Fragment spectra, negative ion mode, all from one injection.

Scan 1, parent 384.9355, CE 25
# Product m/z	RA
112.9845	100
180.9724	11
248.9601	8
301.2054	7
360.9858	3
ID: Probably not a sample metabolite as such: salt cluster ion, C6O6F9Na2-. Elutes at 14.0 min.

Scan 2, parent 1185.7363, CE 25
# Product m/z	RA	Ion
78.9578	28
152.9949	100	C3H6O5P-
222.0276	6
279.2333	60	C18H31O2-
301.2253	22
415.2260	34	C21H36O6P-
433.2355	63	C21H38O7P-
695.4625	31	C32H73O11P2-
831.4496	7
1185.7345	65	C63H111O16P2- precursor
ID: Ion C63H111O16P2-, likely [M-H]- of C63H112O16P2; structure open. Likely class: Glycerophospholipids. Elutes at 14.1 min.
Possible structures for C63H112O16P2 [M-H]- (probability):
- CCCCCC=CCC=CCCCCCCCC(=O)OCC(O)COP(=O)(O)OCC(O)COP(=O)(O)OCC(COC(=O)CCCCCCCC=CCC=CCCCCC)OC(=O)CCCCCCCC=CCC=CCCCCC (43%)
- 1,2,2'-trilinoleoyl-,1'-monolysocardiolipin, CCCCCC=CCC=CCCCCCCCC(=O)OCC(COP(=O)(O)OCC(O)COP(=O)(O)OCC(CO)OC(=O)CCCCCCCC=CCC=CCCCCC)OC(=O)CCCCCCCC=CCC=CCCCCC (15%)
- not listed (42%)

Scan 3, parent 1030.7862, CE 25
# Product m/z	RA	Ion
112.9850	7
259.2420	7	C19H31-
283.2643	35	C18H35O2-
301.2319	9
303.2325	100	C20H31O2-
390.8230	5
744.5555	7	C41H79NO8P-
809.6015	5
956.3725	4
1030.7863	80	C61H109NO9P- precursor
ID: Ion C61H109NO9P-, likely [M-H]- of C61H110NO9P; structure open. Elutes at 14.1 min.
Possible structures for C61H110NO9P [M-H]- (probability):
- CCC=CCC=CCC=CCC=CCCCCCCC(=O)OC(COC(=O)CCCCCCCCCCCCCCCCC)COP(=O)(O)OCCNC(=O)CCCCCCCCCC=CCCCCCC (30%)
- CCC=CCC=CCC=CCC=CCCCCCCC(=O)OCC(COP(=O)(O)OCCNC(=O)CCCCCCCC=CCCCCCCCC)OC(=O)CCCCCCCCCCCCCCCCC (19%)
- not listed (51%)

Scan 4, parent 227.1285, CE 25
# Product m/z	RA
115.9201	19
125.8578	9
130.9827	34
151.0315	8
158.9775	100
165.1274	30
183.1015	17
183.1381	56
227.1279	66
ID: Tentative composition C12H19O4-. The call may need more than this one scan. The spectrum may be mixed. Elutes at 14.1 min.

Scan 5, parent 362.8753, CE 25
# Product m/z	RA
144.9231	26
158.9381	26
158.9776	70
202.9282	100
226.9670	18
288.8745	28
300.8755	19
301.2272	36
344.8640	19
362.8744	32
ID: Reads as inorganic or metal-containing ion. Elutes at 14.1 min.

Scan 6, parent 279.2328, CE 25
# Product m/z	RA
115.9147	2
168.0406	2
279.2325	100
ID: Ion formula C18H31O2-; adduct and structure open. May be an in-source fragment. Elutes at 14.1 min.

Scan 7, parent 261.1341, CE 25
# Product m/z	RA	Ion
90.9319	11
120.8714	8
125.0960	37
152.0476	10
172.1358	9
187.0968	100	C9H15O4- loss of C3H6O2
195.1899	9
218.9238	9
261.1344	52	C12H21O6- precursor
ID: Tentative composition C12H21O6-. Elutes at 14.2 min.

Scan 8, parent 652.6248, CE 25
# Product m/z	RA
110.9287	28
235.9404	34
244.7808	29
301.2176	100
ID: Tentative composition C41H82NO4-. Elutes at 14.2 min.

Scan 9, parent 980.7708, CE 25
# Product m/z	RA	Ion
110.9454	9
223.8041	8
255.2310	9
279.2331	100	C18H31O2-
283.2657	23
301.2025	13	C16H29O5-
301.2427	14
324.9797	7
906.2319	9
980.7676	85	C57H107NO9P- precursor
ID: Ion C57H107NO9P-, likely [M-H]- of C57H108NO9P; structure open. Likely class: Glycerophospholipids. A better scan would help confirm this. Elutes at 14.2 min.
Possible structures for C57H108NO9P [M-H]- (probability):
- CCCCCC=CCC=CCCCCCCCC(=O)OCC(COP(=O)(O)OCCNC(=O)CCCCCCCCCCCCCCC)OC(=O)CCCCCCCCCCCCCCCCC (11%)
- not listed (89%)

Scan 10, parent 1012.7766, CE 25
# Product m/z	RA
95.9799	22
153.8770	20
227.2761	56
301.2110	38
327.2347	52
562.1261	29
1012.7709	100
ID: Tentative composition C61H107NO8P-. A better scan would help confirm this. Elutes at 14.2 min.

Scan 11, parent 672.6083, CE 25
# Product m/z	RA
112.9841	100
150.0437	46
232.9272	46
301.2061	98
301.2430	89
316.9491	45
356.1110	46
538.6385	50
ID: Tentative composition C41H83ClNO3-. This ion alone may not settle the call. Elutes at 14.2 min.

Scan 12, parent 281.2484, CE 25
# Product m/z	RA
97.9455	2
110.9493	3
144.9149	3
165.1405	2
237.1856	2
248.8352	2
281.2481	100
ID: Tentative composition C18H33O2-. May be an in-source fragment. Elutes at 14.2 min.

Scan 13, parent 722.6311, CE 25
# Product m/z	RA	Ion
143.0718	10	C7H11O3-
144.9117	11
228.9196	18
229.9791	9
303.2339	19
377.3181	9
676.6241	100	C43H82NO4- loss of CH2O2
ID: Tentative composition C44H84NO6-. Elutes at 14.3 min.

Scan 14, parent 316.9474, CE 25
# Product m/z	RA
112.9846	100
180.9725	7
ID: Probably not a sample metabolite as such: salt cluster ion, C5HO6F6Na2-. Elutes at 14.3 min.

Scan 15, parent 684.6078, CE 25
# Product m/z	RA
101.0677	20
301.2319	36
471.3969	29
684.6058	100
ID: Tentative composition C42H83ClNO3-. This ion alone may not settle the call. Elutes at 14.3 min.

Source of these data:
Sample origin: Mus musculus
Instrument: Thermo Q Exactive Plus Orbitrap
Study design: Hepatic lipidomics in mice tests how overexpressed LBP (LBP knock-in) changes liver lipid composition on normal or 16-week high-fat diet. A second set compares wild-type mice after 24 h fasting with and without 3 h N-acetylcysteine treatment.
Material: liver
Method: negative mode, reversed phase C18
Treatment: 24 h fasting, no NAC
Genotype: wild type
Sample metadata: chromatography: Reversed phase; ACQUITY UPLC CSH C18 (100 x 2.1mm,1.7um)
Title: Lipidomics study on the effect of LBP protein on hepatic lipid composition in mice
